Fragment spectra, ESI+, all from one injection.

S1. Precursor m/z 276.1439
strong (>30%): 155.0702 [C8H11O3+] 216.0654 259.1171
medium (5-30%): 87.0445 [C4H7O2+] 100.1124 163.0387 [C9H7O3+] 167.0706 [C9H11O3+] 173.0807 [C8H13O4+] 183.1018 [C10H15O3+ (loss of C2H7NO3)] 199.0966 [C10H15O4+ (loss of C2H7NO2)] 216.0998 230.1212 235.1316 241.1069 [C12H17O5+ (loss of H2O + NH3)] 244.0965 244.1687 258.1140 258.1492
Interpretation: Likely formula C12H18O6 ([M+NH4]+, ion C12H22NO6+). Confidence 0.86. Eluted at 453 s.

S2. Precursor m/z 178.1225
strong (>30%): 105.0338 [C7H5O+ (loss of C4H11N)] 119.0493 [C8H7O+ (loss of C3H9N)] 163.0388 178.1225 [precursor]
medium (5-30%): 86.0605 [C4H8NO+ (loss of C7H8)] 93.0703 [C7H9+ (loss of C4H7NO)] 135.0201 136.0756 [C8H10NO+ (loss of C3H6)] 144.0255
weak (<5%): 83.0861 [C6H11+ (loss of C5H5NO)] 88.9915 91.0545 [C7H7+ (loss of C4H9NO)] 95.0495 97.1015 [C7H13+ (loss of C4H3NO)] 107.0018 153.0308
Interpretation: Likely formula C11H15NO ([M+H]+, ion C11H16NO+). This scan alone may not settle the call. Confidence 0.91. Eluted at 454 s.
Candidates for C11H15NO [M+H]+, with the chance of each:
  Rebemide, CCN(CC)C(=O)c1ccccc1 (0.24)
  N-(2-methylpropyl)benzamide, CC(C)CNC(=O)c1ccccc1 (0.12)
  N-Butylbenzamide, CCCCNC(=O)c1ccccc1 (0.03)
  none of these (0.61)

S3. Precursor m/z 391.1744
strong (>30%): 313.1430 373.1642 391.1743 [precursor]
medium (5-30%): 211.1117 [C15H15O+] 225.1277 [C16H17O+] 239.1075 [C16H15O2+] 253.1228 [C17H17O2+] 267.1375 271.1325 285.1480 295.1324 299.1278 [C18H19O4+ (loss of C3H8O3)] 299.1640 [C19H23O3+ (loss of C2H4O4)] 327.1585 331.1544 [C19H23O5+ (loss of C2H4O2)] 341.1377 345.1693 359.1505 [C20H23O6+ (loss of CH4O)]
Interpretation: Likely formula C21H26O7 ([M+H]+, ion C21H27O7+). Confidence 0.86. Eluted at 455 s.

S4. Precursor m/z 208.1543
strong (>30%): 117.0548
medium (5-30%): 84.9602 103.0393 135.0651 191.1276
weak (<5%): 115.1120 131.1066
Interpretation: Likely formula C9H18O4 ([M+NH4]+, ion C9H22NO4+). Much of the strong signal is not assigned to this ion. Eluted at 456 s.

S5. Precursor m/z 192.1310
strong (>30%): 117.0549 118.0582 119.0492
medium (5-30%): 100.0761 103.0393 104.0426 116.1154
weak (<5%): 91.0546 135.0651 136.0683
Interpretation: No confident formula. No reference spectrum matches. Eluted at 456 s.

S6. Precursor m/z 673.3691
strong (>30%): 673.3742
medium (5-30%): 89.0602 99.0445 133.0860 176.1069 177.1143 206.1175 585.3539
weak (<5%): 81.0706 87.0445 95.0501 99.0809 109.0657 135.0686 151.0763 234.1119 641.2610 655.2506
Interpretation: By mass alone: 133.0860 C6H13O3+, 99.0809 C6H11O+, 99.0445 C5H7O2+, 89.0602 C4H9O2+, 87.0445 C4H7O2+. No confident formula. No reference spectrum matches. Eluted at 456 s.

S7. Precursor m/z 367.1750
strong (>30%): 173.0962 [C12H13O+] 187.1117 [C13H15O+] 201.0910 [C13H13O2+] 215.1069 [C14H15O2+] 229.1221 [C15H17O2+] 243.1376 [C16H19O2+] 247.1326 [C15H19O3+] 257.1167 261.1119 [C15H17O4+] 271.1324 275.1275 [C16H19O4+ (loss of C3H8O3)] 289.1068 [C16H17O5+ (loss of C3H10O2)] 289.1429 307.1539 [C17H23O5+ (loss of C2H4O2)] 317.1382 [C18H21O5+ (loss of CH6O2)] 335.1491 [C18H23O6+ (loss of CH4O)] 349.1644 [C19H25O6+ (loss of H2O)] 367.1738 [precursor]
Interpretation: Composition C19H27O7+; not identified further. Confidence 1.00. Eluted at 459 s.

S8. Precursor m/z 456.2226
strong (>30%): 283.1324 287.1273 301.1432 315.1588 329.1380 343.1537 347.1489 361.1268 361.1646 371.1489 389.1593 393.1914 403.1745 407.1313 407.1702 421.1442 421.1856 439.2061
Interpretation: Likely formula C22H30O9 ([M+NH4]+, ion C22H34NO9+). Eluted at 460 s.

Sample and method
Source given for the study: Microbiota
Mass spectrometer: Q Exactive
Material: coral reef dissolved organic matter
Method: Q Exactive
Data set: 190325 TX CU18 MCSMAC MeOH H20 FA
Repository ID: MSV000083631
